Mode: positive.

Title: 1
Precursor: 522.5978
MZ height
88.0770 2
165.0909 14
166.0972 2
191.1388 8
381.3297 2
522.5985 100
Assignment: The ion is C36H76N+. This scan alone may not settle the call. RT 10.8 min.

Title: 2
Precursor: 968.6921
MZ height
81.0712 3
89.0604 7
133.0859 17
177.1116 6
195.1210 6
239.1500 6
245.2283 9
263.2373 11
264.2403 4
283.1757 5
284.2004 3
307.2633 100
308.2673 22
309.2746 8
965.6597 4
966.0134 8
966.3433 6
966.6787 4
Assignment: Low-mass fragments fit 133.0859 C6H13O3+, 89.0604 C4H9O2+. Formula: undetermined. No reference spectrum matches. RT 10.9 min.

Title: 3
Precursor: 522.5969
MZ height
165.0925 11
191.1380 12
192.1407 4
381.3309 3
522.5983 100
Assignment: The ion is C36H76N+. This scan alone may not settle the call. RT 10.9 min.

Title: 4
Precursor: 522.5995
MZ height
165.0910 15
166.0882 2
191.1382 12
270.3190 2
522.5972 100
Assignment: Ion formula probably C36H76N+. This scan alone may not settle the call. RT 10.9 min.

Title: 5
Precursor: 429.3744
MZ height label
136.0860 4
137.0586 4
137.0964 8 C9H13O+
139.0767 5 C8H11O2+
149.0970 7 C10H13O+
163.0784 5
163.1120 8 C11H15O+
164.0751 19
165.0635 8
165.0915 100 C10H13O2+
166.0928 12
167.0692 20
177.0907 6 C11H13O2+
191.1039 6
205.1210 18
365.1100 5
427.3420 12
429.3742 5 C29H49O2+ (precursor)
Assignment: Ion formula probably C29H49O2+. Likely class: Prenol lipids. This scan alone may not settle the call. Confidence 0.87. RT 11.2 min.
Chance of each structure for C29H48O2 [M+H]+: C=C(C)CCCC(C)CCCC(C)CCCC1(C)CCc2c(C)c(O)c(C)c(C)c2O1: 0.30; C=C(C)C(CCC(C)CCCC(C)C)CCC1(C)CCc2c(C)c(O)c(C)c(C)c2O1: 0.03; something else: 0.67

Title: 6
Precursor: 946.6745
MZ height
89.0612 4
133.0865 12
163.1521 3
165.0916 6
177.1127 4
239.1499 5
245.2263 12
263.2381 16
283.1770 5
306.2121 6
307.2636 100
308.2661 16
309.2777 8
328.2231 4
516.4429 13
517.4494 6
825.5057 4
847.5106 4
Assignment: Low-mass fragments fit 165.0916 C10H13O2+, 133.0865 C6H13O3+. Formula: undetermined. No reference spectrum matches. RT 11.5 min.

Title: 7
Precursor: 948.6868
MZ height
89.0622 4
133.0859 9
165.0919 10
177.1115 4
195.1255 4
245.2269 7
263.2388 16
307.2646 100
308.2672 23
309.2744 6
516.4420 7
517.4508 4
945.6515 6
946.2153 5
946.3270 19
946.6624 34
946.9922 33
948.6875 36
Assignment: Low-mass fragments fit 165.0919 C10H13O2+, 133.0859 C6H13O3+. Formula: undetermined. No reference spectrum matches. RT 11.6 min.

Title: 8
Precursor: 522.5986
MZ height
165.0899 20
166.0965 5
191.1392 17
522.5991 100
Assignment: Ion formula probably C36H76N+. This scan alone may not settle the call. RT 11.6 min.

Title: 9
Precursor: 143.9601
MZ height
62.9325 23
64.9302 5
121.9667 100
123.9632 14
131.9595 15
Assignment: Reads as inorganic or metal-containing ion. Confidence 0.80. RT 11.7 min.

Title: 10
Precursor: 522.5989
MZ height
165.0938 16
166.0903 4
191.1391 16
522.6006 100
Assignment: Ion formula probably C36H76N+. This scan alone may not settle the call. RT 11.7 min.

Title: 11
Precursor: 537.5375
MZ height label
281.2954 12 C18H37N2+
282.2793 100 C18H36NO+
283.2834 27
284.2920 4
299.3078 24
300.3087 6
537.5349 4 C34H69N2O2+ (precursor)
Assignment: Tentatively N-[2-(hexadecanoylamino)ethyl]hexadecanamide, CCCCCCCCCCCCCCCC(=O)NCCNC(=O)CCCCCCCCCCCCCCC or a related isomer (C34H68N2O2, [M+H]+). Likely class: Fatty Acyls. Confidence 0.68. RT 11.9 min.
Chance of each structure for C34H68N2O2 [M+H]+: N-[2-(hexadecanoylamino)ethyl]hexadecanamide, CCCCCCCCCCCCCCCC(=O)NCCNC(=O)CCCCCCCCCCCCCCC: 0.68; something else: 0.32

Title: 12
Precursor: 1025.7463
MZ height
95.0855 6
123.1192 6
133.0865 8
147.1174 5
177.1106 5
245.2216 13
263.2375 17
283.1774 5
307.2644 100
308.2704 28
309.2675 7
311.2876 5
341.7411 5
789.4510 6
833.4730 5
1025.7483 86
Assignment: Low-mass fragments fit 133.0865 C6H13O3+, 95.0855 C7H11+. Formula: undetermined. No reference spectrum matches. RT 12.9 min.

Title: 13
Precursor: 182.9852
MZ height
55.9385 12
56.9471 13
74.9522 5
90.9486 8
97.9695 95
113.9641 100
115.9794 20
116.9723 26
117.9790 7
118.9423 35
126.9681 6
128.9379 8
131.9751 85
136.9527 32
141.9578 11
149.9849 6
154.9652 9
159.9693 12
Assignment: Reads as inorganic or metal-containing ion. Confidence 0.80. RT 13.4 min.

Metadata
Source given for the study: food metagenome
Mass spectrometer: maXis
Method: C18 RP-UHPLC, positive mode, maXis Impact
Extract: ethanol
Material: Milk_cows_fluid_whole
Data set: GFOP - Food - Plate8 normalLQ
